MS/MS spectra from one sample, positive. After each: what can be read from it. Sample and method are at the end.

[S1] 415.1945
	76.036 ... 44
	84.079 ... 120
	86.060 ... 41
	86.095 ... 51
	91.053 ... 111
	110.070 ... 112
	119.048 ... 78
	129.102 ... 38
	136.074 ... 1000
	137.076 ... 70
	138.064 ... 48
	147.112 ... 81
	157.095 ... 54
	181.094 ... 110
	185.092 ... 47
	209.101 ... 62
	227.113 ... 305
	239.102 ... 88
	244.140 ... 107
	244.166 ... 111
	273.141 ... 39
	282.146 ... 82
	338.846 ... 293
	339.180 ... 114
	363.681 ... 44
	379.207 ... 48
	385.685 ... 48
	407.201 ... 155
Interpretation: Ion formula probably C21H27N4O5+. A better scan would help confirm this. Estimated probability 0.66. RT 2.2 min.
Peak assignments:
84.079 C5H10N+
86.060 C4H8NO+
86.095 C5H12N+
110.070 C5H8N3+
136.074 C8H10NO+
147.112 C6H15N2O2+
185.092 C8H13N2O3+
227.113 C9H15N4O3+ (loss of C12H12O2)
239.102 C11H15N2O4+ (loss of C10H12N2O)
339.180 C19H23N4O2+ (loss of C2H4O3)

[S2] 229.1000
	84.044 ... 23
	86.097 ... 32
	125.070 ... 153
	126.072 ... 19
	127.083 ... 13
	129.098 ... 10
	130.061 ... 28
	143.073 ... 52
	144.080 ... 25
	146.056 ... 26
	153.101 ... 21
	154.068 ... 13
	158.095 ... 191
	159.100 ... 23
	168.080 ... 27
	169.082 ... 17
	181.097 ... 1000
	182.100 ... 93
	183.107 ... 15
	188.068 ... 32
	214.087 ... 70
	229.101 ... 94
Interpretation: [M+H]+ of C10H16N2O2S; a weak lead is cyclo(methionylpropyl), CSCCC1NC(=O)C2CCCN2C1=O or something close to it. Estimated probability 0.63. RT 2.2 min.
Peak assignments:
125.070 C6H9N2O+ (loss of C4H8OS)
181.097 C9H13N2O2+ (loss of CH4S)
229.101 C10H17N2O2S+ precursor
Chance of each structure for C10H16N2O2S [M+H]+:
cyclo(methionylpropyl), CSCCC1NC(=O)C2CCCN2C1=O 63%
something else 37%

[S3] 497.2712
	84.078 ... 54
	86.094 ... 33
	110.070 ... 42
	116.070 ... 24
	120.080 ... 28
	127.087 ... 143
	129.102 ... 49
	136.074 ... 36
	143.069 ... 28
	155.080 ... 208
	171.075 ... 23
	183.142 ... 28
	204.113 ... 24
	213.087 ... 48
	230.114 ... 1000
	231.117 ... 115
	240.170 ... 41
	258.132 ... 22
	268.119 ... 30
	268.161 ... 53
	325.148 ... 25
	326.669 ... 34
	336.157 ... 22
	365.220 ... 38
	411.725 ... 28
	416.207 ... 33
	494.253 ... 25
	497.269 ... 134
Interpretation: [M+H]+ of C22H36N6O7; a weak lead is CCC(C)C(NC(=O)C1CCCN1C(=O)CN)C(=O)N1CCCC1C(=O)NC(CC(N)=O)C(=O)O or something close to it. Estimated probability 0.52. RT 2.1 min.
Peak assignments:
110.070 C5H8N3+
127.087 C6H11N2O+
129.102 C6H13N2O+
155.080 C5H9N5O+•
230.114 C9H16N3O4+
240.170 C12H22N3O2+
268.161 C8H22N5O5+
497.269 C22H37N6O7+ precursor
Chance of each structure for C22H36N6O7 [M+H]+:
CCC(C)C(NC(=O)C1CCCN1C(=O)CN)C(=O)N1CCCC1C(=O)NC(CC(N)=O)C(=O)O 30%
CC(C)CC(NC(=O)C1CCCN1C(=O)CN)C(=O)N1CCCC1C(=O)NC(CC(N)=O)C(=O)O (in silico) 10%
something else 60%

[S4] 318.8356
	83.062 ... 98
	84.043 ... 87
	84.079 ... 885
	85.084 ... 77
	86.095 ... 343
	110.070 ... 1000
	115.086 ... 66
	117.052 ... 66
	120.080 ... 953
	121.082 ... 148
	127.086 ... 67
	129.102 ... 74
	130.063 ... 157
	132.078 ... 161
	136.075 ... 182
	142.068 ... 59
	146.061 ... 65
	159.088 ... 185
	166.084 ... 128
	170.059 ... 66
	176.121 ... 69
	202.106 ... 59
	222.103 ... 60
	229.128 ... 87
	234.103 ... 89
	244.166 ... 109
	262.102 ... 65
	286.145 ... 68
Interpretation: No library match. No confident formula. Low-mass fragments fit 115.086 C5H11N2O+. RT 2.2 min.

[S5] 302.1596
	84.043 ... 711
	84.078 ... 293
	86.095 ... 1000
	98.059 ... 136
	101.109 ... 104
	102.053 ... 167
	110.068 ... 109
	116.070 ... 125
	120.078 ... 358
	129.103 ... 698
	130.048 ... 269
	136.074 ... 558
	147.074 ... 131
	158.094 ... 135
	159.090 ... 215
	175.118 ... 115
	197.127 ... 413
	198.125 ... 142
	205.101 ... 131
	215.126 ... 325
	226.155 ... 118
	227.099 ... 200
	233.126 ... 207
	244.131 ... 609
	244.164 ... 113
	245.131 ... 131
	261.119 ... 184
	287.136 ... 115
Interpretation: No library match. No confident formula. Low-mass fragments fit 129.103 C6H13N2O+, 116.070 C5H10NO2+, 86.095 C5H12N+. RT 2.3 min.

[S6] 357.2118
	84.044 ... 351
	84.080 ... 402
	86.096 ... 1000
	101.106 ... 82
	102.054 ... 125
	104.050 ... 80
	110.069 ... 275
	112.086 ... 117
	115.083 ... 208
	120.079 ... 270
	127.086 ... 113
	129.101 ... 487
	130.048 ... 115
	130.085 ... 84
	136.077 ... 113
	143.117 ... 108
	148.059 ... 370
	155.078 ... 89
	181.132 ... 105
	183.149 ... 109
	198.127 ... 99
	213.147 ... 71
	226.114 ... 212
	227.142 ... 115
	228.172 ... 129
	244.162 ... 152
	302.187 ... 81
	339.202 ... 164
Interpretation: Ion C16H29N4O5+, likely [M+H]+ of C16H28N4O5; structure open. Estimated probability 0.77. RT 2.3 min.
Peak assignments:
84.044 C4H6NO+
84.080 C5H10N+
86.096 C5H12N+
101.106 C5H13N2+
102.054 C4H8NO2+
104.050 C7H6N+
112.086 C5H10N3+
120.079 C8H10N+
127.086 C6H11N2O+
129.101 C6H13N2O+
130.085 C6H12NO2+
143.117 C7H15N2O+
181.132 C10H17N2O+ (loss of C6H12N2O4)
183.149 C10H19N2O+ (loss of C6H10N2O4)
198.127 C14H16N+ (loss of C2H13N3O5)
227.142 C14H17N3+•
339.202 C16H27N4O4+ (loss of H2O)

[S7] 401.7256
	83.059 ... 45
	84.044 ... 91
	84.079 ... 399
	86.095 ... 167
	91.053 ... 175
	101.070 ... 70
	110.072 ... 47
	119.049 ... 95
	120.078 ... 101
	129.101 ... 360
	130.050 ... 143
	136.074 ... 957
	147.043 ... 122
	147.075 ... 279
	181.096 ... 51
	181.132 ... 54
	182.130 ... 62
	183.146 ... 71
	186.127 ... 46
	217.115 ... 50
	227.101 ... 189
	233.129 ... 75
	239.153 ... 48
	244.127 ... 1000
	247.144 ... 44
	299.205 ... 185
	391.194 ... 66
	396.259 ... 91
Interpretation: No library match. No confident formula. Low-mass fragments fit 130.050 C5H8NO3+, 101.070 C4H9N2O+, 84.044 C4H6NO+. RT 2.2 min.

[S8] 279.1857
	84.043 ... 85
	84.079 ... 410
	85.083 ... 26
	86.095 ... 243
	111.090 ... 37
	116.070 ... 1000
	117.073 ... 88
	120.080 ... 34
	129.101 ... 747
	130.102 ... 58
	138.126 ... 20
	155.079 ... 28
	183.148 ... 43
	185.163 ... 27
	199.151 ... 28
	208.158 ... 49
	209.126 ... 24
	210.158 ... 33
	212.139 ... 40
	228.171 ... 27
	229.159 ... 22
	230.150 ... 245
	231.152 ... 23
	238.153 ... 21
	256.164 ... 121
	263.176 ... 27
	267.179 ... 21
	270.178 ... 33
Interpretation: Ion formula probably C19H23N2+. A better scan would help confirm this. Much of the strong signal is not assigned to this ion. RT 2.2 min.

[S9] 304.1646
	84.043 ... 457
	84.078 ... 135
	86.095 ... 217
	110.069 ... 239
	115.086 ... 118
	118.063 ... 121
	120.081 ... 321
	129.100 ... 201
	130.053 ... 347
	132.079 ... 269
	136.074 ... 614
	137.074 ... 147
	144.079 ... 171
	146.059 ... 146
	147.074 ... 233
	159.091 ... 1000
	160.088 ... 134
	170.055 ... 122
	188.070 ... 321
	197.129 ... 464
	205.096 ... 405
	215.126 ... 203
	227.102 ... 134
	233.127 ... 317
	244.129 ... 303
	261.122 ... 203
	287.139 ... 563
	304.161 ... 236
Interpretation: [M+H]+ of C16H21N3O3; probably Val-trp, CC(C)C(N)C(=O)NC(Cc1c[nH]c2ccccc12)C(=O)O or a near isomer. Class: Carboxylic acids and derivatives. Estimated probability 0.77. RT 2.3 min.
Peak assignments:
84.043 C4H6NO+
86.095 C5H12N+
115.086 C5H11N2O+ (loss of C11H11NO2)
120.081 C8H10N+ (loss of C8H12N2O3)
130.053 C8H6N2+•
136.074 C8H10NO+ (loss of C8H12N2O2)
144.079 C10H10N+ (loss of C6H12N2O3)
146.059 C9H8NO+ (loss of C7H14N2O2)
159.091 C10H11N2+ (loss of C6H11NO3)
160.088 C11H12O+•
170.055 C6H8N3O3+ (loss of C10H14)
188.070 C11H10NO2+ (loss of C5H12N2O)
197.129 C10H17N2O2+ (loss of C6H5NO)
205.096 C11H13N2O2+ (loss of C5H9NO)
233.127 C13H17N2O2+ (loss of C3H5NO)
261.122 C14H17N2O3+ (loss of C2H5N)
287.139 C16H19N2O3+ (loss of NH3)
Chance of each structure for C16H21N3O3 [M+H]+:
Val-trp, CC(C)C(N)C(=O)NC(Cc1c[nH]c2ccccc12)C(=O)O 18%
2-(2-aminopentanoylamino)-3-(1H-indol-3-yl)propanoic acid, CCCC(N)C(=O)NC(Cc1c[nH]c2ccccc12)C(=O)O 9%
tryptophylvaline, CC(C)C(NC(=O)C(N)Cc1c[nH]c2ccccc12)C(=O)O 4%
something else 69%

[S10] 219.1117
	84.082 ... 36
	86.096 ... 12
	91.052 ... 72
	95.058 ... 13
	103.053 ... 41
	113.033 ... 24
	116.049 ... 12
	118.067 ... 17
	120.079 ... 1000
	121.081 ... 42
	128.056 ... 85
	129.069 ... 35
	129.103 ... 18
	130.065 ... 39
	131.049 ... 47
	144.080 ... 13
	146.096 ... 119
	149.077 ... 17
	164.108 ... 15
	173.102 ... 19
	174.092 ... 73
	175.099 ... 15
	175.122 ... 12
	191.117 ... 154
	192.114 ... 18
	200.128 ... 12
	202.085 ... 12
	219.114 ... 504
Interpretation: The ion is C12H15N2O2+. A better scan would help confirm this. Much of the strong signal is not assigned to this ion. RT 2.3 min.

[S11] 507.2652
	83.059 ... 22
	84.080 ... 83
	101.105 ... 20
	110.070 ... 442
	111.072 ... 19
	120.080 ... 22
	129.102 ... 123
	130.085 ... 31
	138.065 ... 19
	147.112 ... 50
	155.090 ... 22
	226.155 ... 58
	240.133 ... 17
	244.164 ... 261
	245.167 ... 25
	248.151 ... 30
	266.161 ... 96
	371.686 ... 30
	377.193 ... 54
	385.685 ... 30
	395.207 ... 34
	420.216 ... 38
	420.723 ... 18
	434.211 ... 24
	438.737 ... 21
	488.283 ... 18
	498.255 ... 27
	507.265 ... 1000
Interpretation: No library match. No confident formula. Low-mass fragments fit 147.112 C6H15N2O2+, 84.080 C5H10N+. RT 2.2 min.

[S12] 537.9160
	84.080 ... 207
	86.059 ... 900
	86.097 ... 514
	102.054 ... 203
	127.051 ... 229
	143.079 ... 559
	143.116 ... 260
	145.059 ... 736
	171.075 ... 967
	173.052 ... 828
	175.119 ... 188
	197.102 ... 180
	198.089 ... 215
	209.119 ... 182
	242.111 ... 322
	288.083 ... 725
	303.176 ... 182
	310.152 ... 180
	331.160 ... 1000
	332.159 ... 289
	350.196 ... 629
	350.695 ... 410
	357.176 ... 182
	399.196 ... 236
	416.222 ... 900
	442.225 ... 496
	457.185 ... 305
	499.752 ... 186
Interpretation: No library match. No confident formula. Low-mass fragments fit 102.054 C4H8NO2+, 86.097 C5H12N+, 86.059 C4H8NO+, 84.080 C5H10N+. RT 2.1 min.

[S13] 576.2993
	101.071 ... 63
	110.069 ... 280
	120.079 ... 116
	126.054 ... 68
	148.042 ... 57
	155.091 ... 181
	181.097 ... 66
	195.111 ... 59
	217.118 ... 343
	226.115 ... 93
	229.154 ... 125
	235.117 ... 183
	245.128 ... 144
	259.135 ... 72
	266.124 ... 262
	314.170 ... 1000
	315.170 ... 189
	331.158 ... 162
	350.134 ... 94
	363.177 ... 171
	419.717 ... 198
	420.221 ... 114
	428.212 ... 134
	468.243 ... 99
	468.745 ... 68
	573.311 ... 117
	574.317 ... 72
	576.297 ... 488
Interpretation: Ion formula probably C28H42N5O8+. A better scan would help confirm this. Estimated probability 0.55. RT 2.2 min.
Peak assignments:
101.071 C4H9N2O+
126.054 C6H8NO2+
155.091 C6H11N4O+
181.097 C9H13N2O2+
195.111 C10H15N2O2+
217.118 C9H17N2O4+
229.154 C11H21N2O3+
245.128 C14H17N2O2+
314.170 C14H24N3O5+
315.170 C18H23N2O3+
331.158 C13H23N4O6+
350.134 C16H20N3O6+
420.221 C20H30N5O5+ (loss of C8H12O3)
428.212 C18H30N5O7+ (loss of C10H12O)
468.243 C21H34N5O7+ (loss of C7H8O)
576.297 C28H42N5O8+ precursor

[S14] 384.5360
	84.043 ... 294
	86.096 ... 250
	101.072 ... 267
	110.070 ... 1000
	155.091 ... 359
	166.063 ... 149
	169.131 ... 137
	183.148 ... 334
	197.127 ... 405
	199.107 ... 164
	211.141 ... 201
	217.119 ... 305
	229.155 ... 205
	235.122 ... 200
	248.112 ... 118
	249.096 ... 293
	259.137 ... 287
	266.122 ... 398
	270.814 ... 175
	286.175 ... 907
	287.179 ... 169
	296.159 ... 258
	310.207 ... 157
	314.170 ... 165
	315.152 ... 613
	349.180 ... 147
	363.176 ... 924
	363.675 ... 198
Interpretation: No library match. No confident formula. Low-mass fragments fit 86.096 C5H12N+. RT 2.1 min.

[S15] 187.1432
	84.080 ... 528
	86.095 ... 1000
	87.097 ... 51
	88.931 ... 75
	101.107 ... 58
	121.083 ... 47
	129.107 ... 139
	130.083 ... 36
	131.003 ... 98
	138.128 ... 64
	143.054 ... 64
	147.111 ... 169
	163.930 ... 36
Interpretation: The ion is C9H19N2O2+. A better scan would help confirm this. Estimated probability 0.97. RT 2.3 min.
Peak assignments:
84.080 C5H10N+ (loss of C4H9NO2)
86.095 C5H12N+ (loss of C4H7NO2)
101.107 C5H13N2+ (loss of C4H6O2)

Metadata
Source given for the study: Homo sapiens
MS platform: maXis
Preparation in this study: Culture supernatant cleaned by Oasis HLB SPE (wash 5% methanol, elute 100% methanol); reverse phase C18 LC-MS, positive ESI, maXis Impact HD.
Setting: anaerobic
Medium: brain heart infusion broth
Extract: SPE, 100% methanol elution
Material: culture supernatant
Method: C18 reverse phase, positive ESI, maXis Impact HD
Study: HMP cultures full set
